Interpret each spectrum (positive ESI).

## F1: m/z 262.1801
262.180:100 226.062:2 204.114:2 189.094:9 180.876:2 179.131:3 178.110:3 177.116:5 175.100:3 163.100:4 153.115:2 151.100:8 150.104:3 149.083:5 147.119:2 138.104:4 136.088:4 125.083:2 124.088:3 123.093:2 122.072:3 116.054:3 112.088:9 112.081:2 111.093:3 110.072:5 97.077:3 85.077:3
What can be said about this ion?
Tentative composition C16H24NO2+. Retention time: 7.4 min.
Peak formulas, by exact mass: 122.072 C8H10O+• | 136.088 C9H12O+• | 149.083 C9H11NO+• | 150.104 C10H14O+• | 151.100 C9H13NO+• | 163.100 C10H13NO+• | 175.100 C11H13NO+• | 177.116 C11H15NO+• | 179.131 C11H17NO+• | 262.180 precursor

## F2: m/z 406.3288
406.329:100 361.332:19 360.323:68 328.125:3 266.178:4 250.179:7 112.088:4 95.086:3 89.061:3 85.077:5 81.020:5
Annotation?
The ion is C23H45NNaO3+. This scan alone may not settle the call. Retention time: 7.4 min.

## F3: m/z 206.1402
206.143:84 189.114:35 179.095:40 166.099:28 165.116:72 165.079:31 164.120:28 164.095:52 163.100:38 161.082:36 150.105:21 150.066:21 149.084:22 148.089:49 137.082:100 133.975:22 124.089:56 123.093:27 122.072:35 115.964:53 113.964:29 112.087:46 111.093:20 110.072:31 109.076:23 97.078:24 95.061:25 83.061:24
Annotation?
Losses from the precursor: NH3 to 189.114, C2H7N to 161.082. Small ions: 137.082 C6H9N4+, 122.072 C6H8N3+, 112.087 C5H10N3+, 110.072 C5H8N3+, 109.076 C6H9N2+, 95.061 C5H7N2+, 83.061 C4H7N2+. Often a marker: 110.072 (histidine immonium); isomers are possible. Formula: undetermined. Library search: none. Retention time: 7.4 min.

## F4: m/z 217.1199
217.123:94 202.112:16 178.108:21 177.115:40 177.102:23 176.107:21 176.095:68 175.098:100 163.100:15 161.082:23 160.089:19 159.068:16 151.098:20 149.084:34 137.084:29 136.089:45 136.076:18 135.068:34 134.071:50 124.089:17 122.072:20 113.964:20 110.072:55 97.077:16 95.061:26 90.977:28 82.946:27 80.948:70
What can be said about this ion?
Small ions: 161.082 C8H9N4+, 134.071 C7H8N3+, 122.072 C6H8N3+, 110.072 C5H8N3+, 95.061 C5H7N2+. Often a marker: 110.072 (histidine immonium); isomers are possible. Formula: undetermined. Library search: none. Retention time: 7.5 min.

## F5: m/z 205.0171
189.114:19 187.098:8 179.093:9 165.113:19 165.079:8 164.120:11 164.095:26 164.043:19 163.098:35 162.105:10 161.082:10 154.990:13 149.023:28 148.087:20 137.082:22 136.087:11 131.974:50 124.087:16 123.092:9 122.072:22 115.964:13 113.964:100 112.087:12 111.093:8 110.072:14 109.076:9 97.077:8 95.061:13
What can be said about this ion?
Probably not a sample metabolite as such: iron adduct ion, FeC7H9N4+. This scan alone may not settle the call. Retention time: 7.5 min.

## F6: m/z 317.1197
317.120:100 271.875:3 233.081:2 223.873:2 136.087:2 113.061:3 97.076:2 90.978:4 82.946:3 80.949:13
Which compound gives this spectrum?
Small ions: 136.087 C7H10N3+, 97.076 C5H9N2+. Formula: undetermined. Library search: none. Retention time: 7.4 min.

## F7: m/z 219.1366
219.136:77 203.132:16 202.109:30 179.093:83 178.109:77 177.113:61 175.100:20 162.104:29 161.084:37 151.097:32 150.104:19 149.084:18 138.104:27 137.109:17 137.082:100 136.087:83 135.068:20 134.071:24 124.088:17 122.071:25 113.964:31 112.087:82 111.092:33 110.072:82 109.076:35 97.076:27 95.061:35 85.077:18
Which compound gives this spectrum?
Possibly a dimer of the ion at 110.072. Small ions: 136.087 C7H10N3+, 122.071 C6H8N3+, 112.087 C5H10N3+, 111.092 C6H11N2+, 110.072 C5H8N3+, 97.076 C5H9N2+. Often a marker: 110.072 (histidine immonium); isomers are possible. Formula: undetermined. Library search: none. Retention time: 7.4 min.

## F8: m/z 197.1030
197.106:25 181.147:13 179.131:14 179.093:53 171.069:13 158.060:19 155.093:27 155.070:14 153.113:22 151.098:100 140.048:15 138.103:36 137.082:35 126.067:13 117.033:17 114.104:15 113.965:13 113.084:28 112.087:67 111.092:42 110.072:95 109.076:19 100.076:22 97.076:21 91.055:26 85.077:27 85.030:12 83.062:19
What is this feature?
C8H13N4O2+; most likely C8H12N4O2 as [M+H]+. No structure assigned. Retention time: 7.4 min.
Peak formulas, by exact mass: 85.030 C4H5O2+ | 85.077 C4H9N2+ | 97.076 C5H9N2+ | 100.076 C5H10NO+ loss of C3H3N3O | 109.076 C6H9N2+ loss of C2H4N2O2 | 110.072 C5H8N3+ loss of C3H5NO2 | 111.092 C6H11N2+ loss of C2H2N2O2 | 112.087 C5H10N3+ loss of C3H3NO2 | 126.067 C5H8N3O+ loss of C3H5NO | 137.082 C6H9N4+ loss of C2H4O2 | 138.103 C7H12N3+ loss of CHNO2 | 151.098 C7H11N4+ loss of CH2O2 | 153.113 C7H13N4+ loss of CO2 | 155.093 C6H11N4O+ loss of C2H2O | 179.093 C8H11N4O+ loss of H2O | 197.106 precursor
Structure candidates for C8H12N4O2 [M+H]+, most likely first: 2-acetamido-3-(1H-imidazol-5-yl)propanamide, CC(=O)NC(Cc1cnc[nH]1)C(N)=O (0.09) | N-acetyl-2-amino-3-(1H-imidazol-5-yl)propanamide, CC(=O)NC(=O)C(N)Cc1cnc[nH]1 (0.06) | CC(=N)NC(Cc1cnc[nH]1)C(=O)O (in silico) (0.03) | something else (0.82)

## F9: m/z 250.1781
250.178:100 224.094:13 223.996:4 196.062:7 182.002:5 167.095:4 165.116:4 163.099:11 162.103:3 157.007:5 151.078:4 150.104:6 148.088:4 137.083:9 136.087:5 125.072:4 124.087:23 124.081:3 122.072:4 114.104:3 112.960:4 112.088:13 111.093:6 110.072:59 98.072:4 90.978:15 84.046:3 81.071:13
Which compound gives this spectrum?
Small ions: 137.083 C6H9N4+. Formula: undetermined. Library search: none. Retention time: 7.4 min.

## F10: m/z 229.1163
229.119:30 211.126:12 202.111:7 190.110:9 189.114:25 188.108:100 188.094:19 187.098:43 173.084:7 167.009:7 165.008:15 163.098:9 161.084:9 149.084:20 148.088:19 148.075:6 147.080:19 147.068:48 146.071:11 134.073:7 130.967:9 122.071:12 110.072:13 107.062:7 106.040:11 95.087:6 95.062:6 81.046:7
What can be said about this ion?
Small ions: 163.098 C8H11N4+, 146.071 C8H8N3+, 122.071 C6H8N3+, 110.072 C5H8N3+, 106.040 C5H4N3+. Formula: undetermined. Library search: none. Retention time: 7.4 min.

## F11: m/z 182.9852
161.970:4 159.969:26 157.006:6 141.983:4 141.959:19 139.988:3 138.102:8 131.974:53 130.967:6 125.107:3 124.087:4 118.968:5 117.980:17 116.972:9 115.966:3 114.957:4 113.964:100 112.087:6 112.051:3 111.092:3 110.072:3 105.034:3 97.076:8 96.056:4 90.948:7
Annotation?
Likely inorganic or metal-containing ion. Retention time: 7.4 min.

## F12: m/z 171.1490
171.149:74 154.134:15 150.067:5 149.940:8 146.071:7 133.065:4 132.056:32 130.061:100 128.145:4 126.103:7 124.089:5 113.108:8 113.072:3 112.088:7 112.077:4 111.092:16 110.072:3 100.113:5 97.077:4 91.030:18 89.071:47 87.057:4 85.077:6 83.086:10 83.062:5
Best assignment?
Tentative composition C9H19N2O+. This scan alone may not settle the call. Retention time: 7.5 min.

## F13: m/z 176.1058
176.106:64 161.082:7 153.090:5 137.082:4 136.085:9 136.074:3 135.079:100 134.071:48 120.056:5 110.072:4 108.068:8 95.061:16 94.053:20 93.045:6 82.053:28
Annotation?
Small ions: 134.071 C7H8N3+, 120.056 C6H6N3+. Formula: undetermined. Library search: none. Retention time: 7.4 min.

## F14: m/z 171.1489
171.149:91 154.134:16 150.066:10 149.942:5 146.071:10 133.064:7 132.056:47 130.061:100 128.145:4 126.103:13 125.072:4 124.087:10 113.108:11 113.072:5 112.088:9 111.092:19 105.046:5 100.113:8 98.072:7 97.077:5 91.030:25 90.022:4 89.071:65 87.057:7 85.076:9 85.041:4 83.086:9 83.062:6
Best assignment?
Tentative composition C9H19N2O+. This scan alone may not settle the call. Retention time: 7.4 min.

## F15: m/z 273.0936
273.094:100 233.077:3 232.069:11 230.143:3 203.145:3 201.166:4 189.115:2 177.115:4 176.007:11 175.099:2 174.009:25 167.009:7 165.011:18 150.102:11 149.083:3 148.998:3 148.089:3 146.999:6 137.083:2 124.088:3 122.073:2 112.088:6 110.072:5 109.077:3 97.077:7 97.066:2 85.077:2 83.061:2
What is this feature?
Formula: undetermined. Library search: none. Retention time: 7.4 min.

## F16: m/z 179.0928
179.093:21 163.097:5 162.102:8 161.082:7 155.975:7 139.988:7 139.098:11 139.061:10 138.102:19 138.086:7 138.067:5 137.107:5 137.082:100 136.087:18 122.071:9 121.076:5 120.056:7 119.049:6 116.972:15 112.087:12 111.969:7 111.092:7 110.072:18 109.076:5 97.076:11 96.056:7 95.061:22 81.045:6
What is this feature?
C8H11N4O+; most likely C8H10N4O as [M+H]+. No structure assigned. Retention time: 7.4 min.
Peak formulas, by exact mass: 81.045 C4H5N2+ loss of C4H6N2O | 95.061 C5H7N2+ loss of C3H4N2O | 96.056 C4H6N3+ loss of C4H5NO | 97.076 C5H9N2+ loss of C3H2N2O | 109.076 C6H9N2+ loss of C2H2N2O | 110.072 C5H8N3+ loss of C3H3NO | 111.092 C6H11N2+ loss of C2N2O | 112.087 C5H10N3+ loss of C3HNO | 120.056 C6H6N3+ loss of C2H5NO | 121.076 C7H9N2+ loss of CH2N2O | 122.071 C6H8N3+ loss of C2H3NO | 136.087 C7H10N3+ loss of HNCO | 137.082 C6H9N4+ loss of C2H2O | 138.067 C6H8N3O+ loss of C2H3N | 139.061 C5H7N4O+ loss of C3H4 | 161.082 C8H9N4+ loss of H2O | 179.093 precursor

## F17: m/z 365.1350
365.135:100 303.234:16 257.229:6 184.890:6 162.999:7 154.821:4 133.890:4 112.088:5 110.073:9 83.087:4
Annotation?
Tentative composition C20H22NaO5+. This scan alone may not settle the call. Retention time: 7.4 min.

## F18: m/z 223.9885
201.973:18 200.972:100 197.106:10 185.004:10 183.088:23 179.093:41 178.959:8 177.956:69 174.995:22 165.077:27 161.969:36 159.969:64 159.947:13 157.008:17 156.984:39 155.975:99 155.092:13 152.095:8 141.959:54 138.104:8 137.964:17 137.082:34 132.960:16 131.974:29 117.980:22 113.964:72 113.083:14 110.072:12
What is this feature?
Likely inorganic or metal-containing ion. Retention time: 7.4 min.

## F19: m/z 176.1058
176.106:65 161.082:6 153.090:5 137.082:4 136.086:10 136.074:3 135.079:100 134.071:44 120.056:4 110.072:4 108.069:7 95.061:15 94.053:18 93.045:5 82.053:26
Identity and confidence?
Small ions: 134.071 C7H8N3+. Formula: undetermined. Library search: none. Retention time: 7.5 min.

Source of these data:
Listed for the study as a whole: Homo sapiens, environmental samples
Mass spectrometer: Orbitrap (Q-Exactive)
Study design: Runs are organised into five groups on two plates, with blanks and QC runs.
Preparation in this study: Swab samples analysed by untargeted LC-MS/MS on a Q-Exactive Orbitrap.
Material: swab
MassIVE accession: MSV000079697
